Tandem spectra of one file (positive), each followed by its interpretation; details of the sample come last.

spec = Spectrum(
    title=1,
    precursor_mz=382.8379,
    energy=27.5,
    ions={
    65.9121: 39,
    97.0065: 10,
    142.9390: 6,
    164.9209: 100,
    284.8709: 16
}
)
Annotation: Likely inorganic or metal-containing ion. Eluted at 34.7 min.

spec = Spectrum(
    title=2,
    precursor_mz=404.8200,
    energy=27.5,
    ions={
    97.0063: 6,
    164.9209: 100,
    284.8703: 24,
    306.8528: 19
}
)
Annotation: Likely inorganic or metal-containing ion. Eluted at 34.7 min.

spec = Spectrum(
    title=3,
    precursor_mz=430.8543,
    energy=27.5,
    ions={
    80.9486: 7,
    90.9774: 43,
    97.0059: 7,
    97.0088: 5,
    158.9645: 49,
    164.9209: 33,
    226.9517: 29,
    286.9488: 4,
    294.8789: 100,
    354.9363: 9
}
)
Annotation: Likely inorganic or metal-containing ion. The spectrum may be mixed. Eluted at 34.7 min.

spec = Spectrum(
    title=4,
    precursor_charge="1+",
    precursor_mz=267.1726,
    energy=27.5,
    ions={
    72.0082: 4,
    85.0656: (4, "C5H9O+"),
    97.0057: (5, "CH6O3P+"),
    97.0086: 7,
    98.9848: (100, "H4O4P+"),
    155.0473: (7, "C4H12O4P+"),
    159.0420: 31,
    209.0794: 5,
    231.1748: 4,
    249.1863: 8
}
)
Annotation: Likely Tributyl phosphate, CCCCOP(=O)(OCCCC)OCCCC or a close isomer (C12H27O4P, [M+H]+). Class: Organic phosphoric acids and derivatives. The spectrum may be mixed. Eluted at 34.8 min.
Chance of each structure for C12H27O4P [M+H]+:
- 0.39 Tributyl phosphate, CCCCOP(=O)(OCCCC)OCCCC
- 0.04 Triisobutyl phosphate, CC(C)COP(=O)(OCC(C)C)OCC(C)C
- 0.57 not listed

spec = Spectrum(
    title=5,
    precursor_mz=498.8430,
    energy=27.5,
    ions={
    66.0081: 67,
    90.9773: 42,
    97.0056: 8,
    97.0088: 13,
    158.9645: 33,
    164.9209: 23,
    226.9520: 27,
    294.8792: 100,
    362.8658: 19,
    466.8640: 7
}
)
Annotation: Likely inorganic or metal-containing ion. The spectrum may be mixed. Eluted at 34.8 min.

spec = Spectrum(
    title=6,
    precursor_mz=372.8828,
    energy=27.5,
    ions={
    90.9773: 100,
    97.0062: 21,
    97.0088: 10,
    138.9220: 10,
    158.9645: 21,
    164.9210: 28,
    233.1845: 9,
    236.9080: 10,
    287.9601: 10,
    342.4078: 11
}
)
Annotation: Likely inorganic or metal-containing ion. The spectrum may be mixed. Eluted at 34.8 min.

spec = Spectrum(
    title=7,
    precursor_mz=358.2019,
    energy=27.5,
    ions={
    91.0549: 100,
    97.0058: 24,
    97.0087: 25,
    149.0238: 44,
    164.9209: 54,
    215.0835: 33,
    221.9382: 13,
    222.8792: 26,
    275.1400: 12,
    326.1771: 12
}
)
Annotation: Best ion formula, uncertain: C21H28NO4+. This scan alone may not settle the call. Some main peaks are unassigned, so the spectrum may be mixed. Eluted at 34.8 min.

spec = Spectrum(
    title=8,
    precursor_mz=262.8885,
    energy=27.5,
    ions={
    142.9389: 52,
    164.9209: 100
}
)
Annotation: Likely inorganic or metal-containing ion. Eluted at 34.8 min.

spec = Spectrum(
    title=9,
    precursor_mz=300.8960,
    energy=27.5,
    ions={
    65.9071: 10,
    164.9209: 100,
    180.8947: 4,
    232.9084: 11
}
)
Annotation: Likely inorganic or metal-containing ion. Eluted at 34.8 min.

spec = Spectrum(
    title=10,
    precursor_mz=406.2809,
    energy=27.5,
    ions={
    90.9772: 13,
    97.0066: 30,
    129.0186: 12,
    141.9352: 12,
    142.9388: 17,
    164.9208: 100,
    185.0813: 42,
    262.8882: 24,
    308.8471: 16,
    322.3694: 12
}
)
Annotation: Best ion formula, uncertain: C20H40NO7+. This spectrum alone may not be enough to confirm it. Some main peaks are unassigned, so the spectrum may be mixed. Eluted at 34.8 min.

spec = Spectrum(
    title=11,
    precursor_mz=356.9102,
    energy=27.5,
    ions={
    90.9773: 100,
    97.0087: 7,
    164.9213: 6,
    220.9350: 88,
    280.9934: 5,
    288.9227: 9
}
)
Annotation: Likely inorganic or metal-containing ion. This scan alone may not settle the call. Eluted at 34.8 min.

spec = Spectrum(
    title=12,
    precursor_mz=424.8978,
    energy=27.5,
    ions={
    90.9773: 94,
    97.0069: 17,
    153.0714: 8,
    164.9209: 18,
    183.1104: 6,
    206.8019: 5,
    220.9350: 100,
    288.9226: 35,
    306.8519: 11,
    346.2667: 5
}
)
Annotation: Likely inorganic or metal-containing ion. This scan alone may not settle the call. Eluted at 34.8 min.

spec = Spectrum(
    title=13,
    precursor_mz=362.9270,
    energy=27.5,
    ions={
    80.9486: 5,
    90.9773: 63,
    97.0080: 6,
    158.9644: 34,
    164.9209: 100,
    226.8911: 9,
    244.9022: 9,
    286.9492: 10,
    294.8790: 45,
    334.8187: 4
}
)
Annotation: Likely inorganic or metal-containing ion. The spectrum may be mixed. Eluted at 34.9 min.

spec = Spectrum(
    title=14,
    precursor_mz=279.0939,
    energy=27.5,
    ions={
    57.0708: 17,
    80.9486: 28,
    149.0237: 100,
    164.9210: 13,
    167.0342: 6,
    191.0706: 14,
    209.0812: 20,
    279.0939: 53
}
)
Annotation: Best ion formula, uncertain: C18H16OP+. Some main peaks are unassigned, so the spectrum may be mixed. The spectrum may be mixed. Eluted at 34.9 min.

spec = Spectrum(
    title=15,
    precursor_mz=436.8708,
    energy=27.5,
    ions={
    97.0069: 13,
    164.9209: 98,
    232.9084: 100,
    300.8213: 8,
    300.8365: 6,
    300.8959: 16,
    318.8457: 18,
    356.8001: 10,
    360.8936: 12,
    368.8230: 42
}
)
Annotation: Likely inorganic or metal-containing ion. The spectrum may be mixed. Eluted at 34.9 min.

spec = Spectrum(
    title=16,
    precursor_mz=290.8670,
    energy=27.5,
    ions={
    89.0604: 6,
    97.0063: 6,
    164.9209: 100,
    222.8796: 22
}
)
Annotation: Likely inorganic or metal-containing ion. Eluted at 34.9 min.

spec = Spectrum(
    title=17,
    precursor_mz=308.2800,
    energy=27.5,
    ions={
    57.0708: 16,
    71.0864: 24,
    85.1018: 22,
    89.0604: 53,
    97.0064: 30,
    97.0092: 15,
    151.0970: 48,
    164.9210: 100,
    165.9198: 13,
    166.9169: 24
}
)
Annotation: Best ion formula, uncertain: C16H38NO4+. This spectrum alone may not be enough to confirm it. Some main peaks are unassigned, so the spectrum may be mixed. Eluted at 34.9 min.

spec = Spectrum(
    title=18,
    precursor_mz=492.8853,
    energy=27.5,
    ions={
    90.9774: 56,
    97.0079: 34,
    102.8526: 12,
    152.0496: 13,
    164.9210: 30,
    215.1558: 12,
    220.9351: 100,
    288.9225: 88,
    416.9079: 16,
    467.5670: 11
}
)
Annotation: Likely inorganic or metal-containing ion. Eluted at 34.9 min.

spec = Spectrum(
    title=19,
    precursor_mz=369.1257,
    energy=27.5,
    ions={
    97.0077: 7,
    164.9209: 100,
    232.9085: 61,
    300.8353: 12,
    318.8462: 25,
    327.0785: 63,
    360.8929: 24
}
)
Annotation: Best ion formula, uncertain: C21H22O4P+. This spectrum alone may not be enough to confirm it. Some main peaks are unassigned, so the spectrum may be mixed. The spectrum may be mixed. Eluted at 34.9 min.

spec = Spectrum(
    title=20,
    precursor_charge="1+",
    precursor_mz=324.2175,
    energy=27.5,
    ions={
    57.0708: (16, "C4H9+"),
    59.0061: 14,
    59.0501: (24, "C3H7O+"),
    97.0079: 54,
    149.0237: (100, "C8H5O3+"),
    162.9577: 16,
    209.0812: (20, "C11H13O4+"),
    278.9398: 17,
    289.9603: 17,
    302.9432: 15
}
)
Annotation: Best ion formula, uncertain: C18H30NO4+. Class: Benzene and substituted derivatives. This scan alone may not settle the call. Eluted at 34.9 min.

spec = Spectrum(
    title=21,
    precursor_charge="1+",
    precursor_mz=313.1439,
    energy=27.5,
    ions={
    91.0549: (100, "C7H7+"),
    97.0087: 4,
    149.0237: (27, "C8H5O3+"),
    191.0708: (4, "C11H11O3+"),
    209.0813: (5, "C11H13O4+")
}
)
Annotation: Likely Benzyl butyl phthalate, CCCCOC(=O)c1ccccc1C(=O)OCc1ccccc1 or a close isomer (C19H20O4, [M+H]+). Class: Benzene and substituted derivatives. Eluted at 34.9 min.
Chance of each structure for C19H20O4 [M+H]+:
- 0.83 Benzyl butyl phthalate, CCCCOC(=O)c1ccccc1C(=O)OCc1ccccc1
- 0.17 not listed

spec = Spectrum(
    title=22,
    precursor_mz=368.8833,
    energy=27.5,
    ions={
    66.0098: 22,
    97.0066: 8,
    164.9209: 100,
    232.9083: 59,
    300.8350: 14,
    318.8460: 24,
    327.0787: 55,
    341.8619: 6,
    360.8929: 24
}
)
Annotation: Likely inorganic or metal-containing ion. The spectrum may be mixed. Eluted at 34.9 min.

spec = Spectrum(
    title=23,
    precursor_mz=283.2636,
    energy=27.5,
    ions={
    65.9742: 73,
    65.9761: 19,
    81.0707: (25, "C6H9+"),
    89.0603: 19,
    95.0862: (52, "C7H11+"),
    97.0077: 30,
    97.1018: (23, "C7H13+"),
    109.1017: (27, "C8H13+"),
    164.9209: 32,
    283.2637: (100, "C18H35O2+ (precursor)")
}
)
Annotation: Likely formula C18H34O2 ([M+H]+, ion C18H35O2+). Eluted at 34.9 min.

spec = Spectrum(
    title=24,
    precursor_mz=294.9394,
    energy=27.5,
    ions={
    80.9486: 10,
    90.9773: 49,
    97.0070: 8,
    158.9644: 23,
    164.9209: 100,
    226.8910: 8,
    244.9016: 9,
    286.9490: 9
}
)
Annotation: Likely inorganic or metal-containing ion. This scan alone may not settle the call. The spectrum may be mixed. Eluted at 34.9 min.

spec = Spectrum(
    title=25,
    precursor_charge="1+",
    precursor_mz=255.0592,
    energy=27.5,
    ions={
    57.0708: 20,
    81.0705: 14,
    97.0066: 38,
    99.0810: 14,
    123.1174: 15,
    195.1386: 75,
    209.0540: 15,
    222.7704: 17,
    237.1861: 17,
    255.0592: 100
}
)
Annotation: Neutral losses: CH2O2 to 209.0540. Eluted at 34.9 min.

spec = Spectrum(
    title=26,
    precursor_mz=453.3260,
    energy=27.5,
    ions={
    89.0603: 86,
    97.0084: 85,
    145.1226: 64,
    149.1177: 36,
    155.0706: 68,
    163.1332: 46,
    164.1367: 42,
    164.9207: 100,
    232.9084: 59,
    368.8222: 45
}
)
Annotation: Composition C22H46NO8+; not identified further. The selected precursor is its M+1 isotope peak. Eluted at 35.0 min.

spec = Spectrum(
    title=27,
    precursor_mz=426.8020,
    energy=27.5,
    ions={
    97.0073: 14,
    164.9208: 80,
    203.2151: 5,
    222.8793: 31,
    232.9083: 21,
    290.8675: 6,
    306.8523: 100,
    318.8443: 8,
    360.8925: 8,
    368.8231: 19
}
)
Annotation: Likely inorganic or metal-containing ion. The spectrum may be mixed. Eluted at 35.0 min.

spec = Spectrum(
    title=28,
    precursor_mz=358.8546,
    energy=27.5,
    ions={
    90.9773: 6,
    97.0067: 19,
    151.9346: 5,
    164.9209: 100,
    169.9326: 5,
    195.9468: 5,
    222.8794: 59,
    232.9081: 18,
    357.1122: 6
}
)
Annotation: Likely inorganic or metal-containing ion. The spectrum may be mixed. Eluted at 35.0 min.

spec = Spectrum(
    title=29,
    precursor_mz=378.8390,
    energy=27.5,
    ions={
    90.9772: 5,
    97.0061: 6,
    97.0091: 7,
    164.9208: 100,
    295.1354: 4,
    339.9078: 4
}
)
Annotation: Likely inorganic or metal-containing ion. This scan alone may not settle the call. Eluted at 35.0 min.

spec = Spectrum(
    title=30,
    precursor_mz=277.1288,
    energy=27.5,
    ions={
    66.0749: 44,
    97.0069: 15,
    133.0499: (9, "C5H9O4+"),
    157.0499: (100, "C7H9O4+"),
    164.9208: 7,
    217.1076: (11, "C10H17O5+")
}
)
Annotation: [M+H]+ of C12H20O7, probably Triethyl citrate, CCOC(=O)CC(O)(CC(=O)OCC)C(=O)OCC. Class: Carboxylic acids and derivatives. This scan alone may not settle the call. Eluted at 35.0 min.
Chance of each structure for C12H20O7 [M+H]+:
- 0.82 Triethyl citrate, CCOC(=O)CC(O)(CC(=O)OCC)C(=O)OCC
- 0.18 not listed

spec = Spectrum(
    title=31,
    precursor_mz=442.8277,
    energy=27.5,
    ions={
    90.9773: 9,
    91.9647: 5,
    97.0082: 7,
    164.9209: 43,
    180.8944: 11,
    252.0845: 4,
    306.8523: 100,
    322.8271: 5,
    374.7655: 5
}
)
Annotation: Likely inorganic or metal-containing ion. Eluted at 35.0 min.

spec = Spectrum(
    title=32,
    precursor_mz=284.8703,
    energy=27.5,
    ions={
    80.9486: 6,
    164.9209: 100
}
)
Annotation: Likely inorganic or metal-containing ion. Eluted at 35.0 min.

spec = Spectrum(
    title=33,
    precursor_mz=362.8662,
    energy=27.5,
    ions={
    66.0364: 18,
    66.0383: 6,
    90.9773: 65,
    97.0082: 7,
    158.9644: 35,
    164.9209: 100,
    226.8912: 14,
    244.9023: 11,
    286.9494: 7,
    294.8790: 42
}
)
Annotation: Likely inorganic or metal-containing ion. Eluted at 35.0 min.

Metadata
Source: Homo sapiens
Instrument: Thermo Q Exactive Orbitrap
This injection: method: hexane phase; reversed phase C18; positive mode; material: Adipocyte spheroids; time: day 0; extract: hexane phase; treatment: adipogenic differentiation cocktail; strain: TERT-hWA
Study: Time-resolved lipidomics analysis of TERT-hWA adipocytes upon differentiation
